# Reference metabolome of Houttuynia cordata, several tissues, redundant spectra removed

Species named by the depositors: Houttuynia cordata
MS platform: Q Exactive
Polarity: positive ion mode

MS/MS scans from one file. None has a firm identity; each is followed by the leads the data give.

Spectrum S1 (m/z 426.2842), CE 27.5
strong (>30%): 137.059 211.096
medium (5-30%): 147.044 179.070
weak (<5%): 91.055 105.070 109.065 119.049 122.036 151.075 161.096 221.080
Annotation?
Tentative formulas, best first: C23H40NO6+ 0.83. Assuming C23H40NO6+: peaks explained: 211.096 C11H15O4+, 179.070 C10H11O3+, 151.075 C9H11O2+, 147.044 C9H7O2+, 137.059 C8H9O2+. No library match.

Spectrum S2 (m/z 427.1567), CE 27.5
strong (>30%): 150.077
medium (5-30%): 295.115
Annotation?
[M+H]+ of C16H22N6O8; best candidate, uncertain: CC(O)C(NC(=O)N(C)c1ncnc2c1ncn2C1OC(CO)C(O)C1O)C(=O)O. Class: Purine nucleosides. Confidence 0.51.
Ranked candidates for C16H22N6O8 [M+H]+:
  CC(O)C(NC(=O)N(C)c1ncnc2c1ncn2C1OC(CO)C(O)C1O)C(=O)O: 51%
  CN(C(=O)NC1OCC(O)C1O)c1ncnc2c1ncn2C1OC(CO)C(O)C1O: 3%
  none of these: 46%

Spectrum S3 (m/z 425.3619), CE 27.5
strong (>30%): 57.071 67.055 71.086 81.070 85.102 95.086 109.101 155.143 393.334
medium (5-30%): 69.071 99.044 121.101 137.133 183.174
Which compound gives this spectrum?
Ion C26H49O4+, likely [M+H]+ of C26H48O4; structure open. Confidence 0.84.
Ranked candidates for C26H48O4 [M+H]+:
  (4-decanoyloxycyclohexyl) decanoate, CCCCCCCCCC(=O)OC1CCC(OC(=O)CCCCCCCCC)CC1: 6%
  2-dodecanoyloxyethenyl dodecanoate, CCCCCCCCCCCC(=O)OC=COC(=O)CCCCCCCCCCC: 5%
  (3-decanoyloxycyclohexyl) decanoate, CCCCCCCCCC(=O)OC1CCCC(OC(=O)CCCCCCCCC)C1: 3%
  none of these: 86%
Assigned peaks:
  57.071 = C4H9+
  67.055 = C5H7+
  69.071 = C5H9+
  71.086 = C5H11+
  81.070 = C6H9+
  85.102 = C6H13+
  95.086 = C7H11+
  99.044 = C5H7O2+
  109.101 = C8H13+
  121.101 = C9H13+
  137.133 = C10H17+
  155.143 = C10H19O+
  183.174 = C12H23O+

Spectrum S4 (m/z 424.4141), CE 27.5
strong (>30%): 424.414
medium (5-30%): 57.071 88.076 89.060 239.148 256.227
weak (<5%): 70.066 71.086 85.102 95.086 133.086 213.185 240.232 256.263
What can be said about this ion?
Tentative composition C27H54NO2+. Confidence 0.71.
Assigned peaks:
  57.071 = C4H9+
  70.066 = C4H8N+
  71.086 = C5H11+
  85.102 = C6H13+
  88.076 = C4H10NO+
  95.086 = C7H11+
  213.185 = C13H25O2+
  240.232 = C15H30NO+ (C12H24O lost)
  256.227 = C15H30NO2+ (C12H24 lost)
  424.414 = C27H54NO2+ (precursor)

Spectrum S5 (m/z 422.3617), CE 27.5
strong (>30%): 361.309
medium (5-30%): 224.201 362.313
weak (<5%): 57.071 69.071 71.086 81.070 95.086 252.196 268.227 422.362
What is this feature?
Tentative composition C26H48NO3+. Confidence 0.76.
Assigned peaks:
  224.201 = C14H26NO+ (C12H22O2 lost)
  252.196 = C15H26NO2+ (C11H22O lost)
  268.227 = C16H30NO2+ (C10H18O lost)
  361.309 = C24H41O2+ (C2H7NO lost)
  422.362 = C26H48NO3+ (precursor)

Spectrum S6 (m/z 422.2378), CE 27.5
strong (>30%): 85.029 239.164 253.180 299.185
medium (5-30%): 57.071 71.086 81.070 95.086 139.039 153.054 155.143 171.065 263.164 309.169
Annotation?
Tentative composition C19H36NO9+. Confidence 0.60.
Assigned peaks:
  57.071 = C4H9+
  71.086 = C5H11+
  81.070 = C6H9+
  85.029 = C4H5O2+
  95.086 = C7H11+
  139.039 = C7H7O3+
  153.054 = C8H9O3+
  155.143 = C10H19O+
  171.065 = C8H11O4+
  239.164 = C14H23O3+ (C5H13NO6 lost)
  253.180 = C15H25O3+ (C4H11NO6 lost)
  263.164 = C16H23O3+ (C3H13NO6 lost)
  299.185 = C16H27O5+ (C3H9NO4 lost)
  309.169 = C17H25O5+ (C2H11NO4 lost)

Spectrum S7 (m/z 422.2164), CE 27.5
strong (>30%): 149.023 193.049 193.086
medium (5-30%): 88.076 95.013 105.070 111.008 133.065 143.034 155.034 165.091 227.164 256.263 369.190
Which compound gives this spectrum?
Ion C22H32NO7+, likely [M+NH4]+ of C22H28O7; structure open. Confidence 0.79.
Ranked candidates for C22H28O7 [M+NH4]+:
  C=CCc1cc(OC)c(OC(C)C(O)c2cc(OC)c(O)c(OC)c2)c(OC)c1: 34%
  C=CCc1cc(OC)c(OC(C)C(O)c2cc(O)c(OC)c(OC)c2)c(OC)c1: 7%
  CC=Cc1cc(OC)c(OC(C)C(O)c2cc(OC)c(O)c(OC)c2)c(OC)c1: 3%
  none of these: 56%
Assigned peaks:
  95.013 = C5H3O2+
  105.070 = C8H9+
  111.008 = C5H3O3+
  133.065 = C9H9O+
  143.034 = C6H7O4+
  149.023 = C8H5O3+
  155.034 = C7H7O4+
  165.091 = C10H13O2+
  193.049 = C10H9O4+
  193.086 = C11H13O3+
  227.164 = C13H23O3+ (C9H9NO4 lost)
  369.190 = C19H29O7+ (C3H3N lost)

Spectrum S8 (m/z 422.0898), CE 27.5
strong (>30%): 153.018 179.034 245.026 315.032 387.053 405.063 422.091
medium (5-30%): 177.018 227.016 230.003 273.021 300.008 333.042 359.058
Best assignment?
Neutral losses: NH3 to 405.063, H2O + NH3 to 387.053. Tentative formulas, best first: C19H20NO8S+ 0.63; C13H21NNaO13+ 0.37. Assuming C19H20NO8S+: main product ions: 405.063 C19H17O8S+, 387.053 C19H15O7S+, 359.058 C18H15O6S+, 333.042 C16H13O6S+, 315.032 C16H11O5S+, 273.021 C14H9O4S+, 245.026 C13H9O3S+, 227.016 C13H7O2S+, 179.034 C9H7O4+, 177.018 C9H5O4+, 153.018 C7H5O4+. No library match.

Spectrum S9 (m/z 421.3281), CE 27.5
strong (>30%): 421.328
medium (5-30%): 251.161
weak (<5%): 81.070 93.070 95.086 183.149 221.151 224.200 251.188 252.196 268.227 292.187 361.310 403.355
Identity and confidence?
By mass alone: 95.086 C7H11+. No confident formula. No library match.

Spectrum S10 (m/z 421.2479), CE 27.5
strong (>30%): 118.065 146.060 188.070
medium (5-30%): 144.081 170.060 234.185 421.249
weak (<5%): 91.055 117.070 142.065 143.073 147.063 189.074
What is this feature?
Ion C26H33N2O3+, likely [M+H]+ of C26H32N2O3; structure open. Confidence 0.87.
Assigned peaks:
  118.065 = C8H8N+
  144.081 = C10H10N+
  146.060 = C9H8NO+
  170.060 = C11H8NO+
  188.070 = C11H10NO2+
  234.185 = C15H24NO+ (C11H9NO2 lost)
  421.249 = C26H33N2O3+ (precursor)

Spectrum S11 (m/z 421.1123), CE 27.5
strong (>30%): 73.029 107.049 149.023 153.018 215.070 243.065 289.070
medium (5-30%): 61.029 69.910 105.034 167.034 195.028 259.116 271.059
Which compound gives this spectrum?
Ion C20H21O10+, likely [M+H]+ of C20H20O10; structure open. Confidence 0.96.
Ranked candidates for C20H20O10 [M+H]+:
  Tetrahydoxy-flavanone pentoside, O=C1c2c(O)cc(O)cc2OC(c2ccc(O)cc2)C1OC1OCC(O)C(O)C1O: 11%
  none of these: 89%
Assigned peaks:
  61.029 = C2H5O2+
  73.029 = C3H5O2+
  105.034 = C7H5O+
  107.049 = C7H7O+
  149.023 = C8H5O3+
  153.018 = C7H5O4+
  167.034 = C8H7O4+
  195.028 = C9H7O5+
  215.070 = C13H11O3+
  243.065 = C14H11O4+ (C6H10O6 lost)
  271.059 = C15H11O5+ (C5H10O5 lost)
  289.070 = C15H13O6+ (C5H8O4 lost)

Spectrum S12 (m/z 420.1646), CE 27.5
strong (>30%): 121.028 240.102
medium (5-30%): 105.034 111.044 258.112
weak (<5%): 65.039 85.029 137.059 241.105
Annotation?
[M+H]+ of C21H25NO8; a weak lead is O=C(NCC(OC1OC(CO)C(O)C(O)C1O)c1ccccc1)c1cccc(O)c1 or something close to it. Confidence 0.67.
Ranked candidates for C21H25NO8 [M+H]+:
  O=C(NCC(OC1OC(CO)C(O)C(O)C1O)c1ccccc1)c1cccc(O)c1: 67%
  none of these: 33%
Assigned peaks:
  105.034 = C7H5O+
  111.044 = C6H7O2+
  121.028 = C7H5O2+
  240.102 = C15H14NO2+ (C6H12O6 lost)
  258.112 = C15H16NO3+ (C6H10O5 lost)

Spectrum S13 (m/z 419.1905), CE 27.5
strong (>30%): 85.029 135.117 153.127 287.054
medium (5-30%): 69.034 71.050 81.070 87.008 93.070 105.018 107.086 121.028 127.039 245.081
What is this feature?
Ion C19H31O10+, likely [M+H]+ of C19H30O10; structure open. Confidence 0.83.
Assigned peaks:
  69.034 = C4H5O+
  71.050 = C4H7O+
  81.070 = C6H9+
  85.029 = C4H5O2+
  87.008 = C3H3O3+
  93.070 = C7H9+
  105.018 = C3H5O4+
  107.086 = C8H11+
  121.028 = C7H5O2+
  127.039 = C6H7O3+
  135.117 = C10H15+
  153.127 = C10H17O+

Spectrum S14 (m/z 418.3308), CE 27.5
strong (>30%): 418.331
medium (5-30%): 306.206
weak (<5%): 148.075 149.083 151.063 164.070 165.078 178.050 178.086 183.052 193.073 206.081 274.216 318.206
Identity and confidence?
Tentative composition C26H44NO3+. Confidence 0.87.
Ranked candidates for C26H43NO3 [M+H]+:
  7-hexadecyl-6-methoxy-1,2,3,4-tetrahydroquinoline-5,8-dione, CCCCCCCCCCCCCCCCC1=C(OC)C(=O)C2=C(NCCC2)C1=O: 9%
  [2-[4-(hexadecylamino)phenyl]-2-oxoethyl] acetate, CCCCCCCCCCCCCCCCNc1ccc(C(=O)COC(C)=O)cc1: 3%
  none of these: 88%
Assigned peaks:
  148.075 = C9H10NO+
  149.083 = C9H11NO+•
  151.063 = C8H9NO2+•
  164.070 = C9H10NO2+
  178.050 = C9H8NO3+
  178.086 = C10H12NO2+
  193.073 = C10H11NO3+•
  206.081 = C11H12NO3+
  274.216 = C18H28NO+ (C8H16O2 lost)
  306.206 = C18H28NO3+ (C8H16 lost)
  318.206 = C19H28NO3+ (C7H16 lost)
  418.331 = C26H44NO3+ (precursor)

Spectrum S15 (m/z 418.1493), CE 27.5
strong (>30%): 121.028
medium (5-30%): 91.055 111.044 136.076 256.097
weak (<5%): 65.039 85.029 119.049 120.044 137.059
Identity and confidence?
Tentative composition C21H24NO8+. Confidence 0.89.
Assigned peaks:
  65.039 = C5H5+
  91.055 = C7H7+
  111.044 = C6H7O2+
  119.049 = C8H7O+
  121.028 = C7H5O2+
  136.076 = C8H10NO+
  256.097 = C15H14NO3+ (C6H10O5 lost)
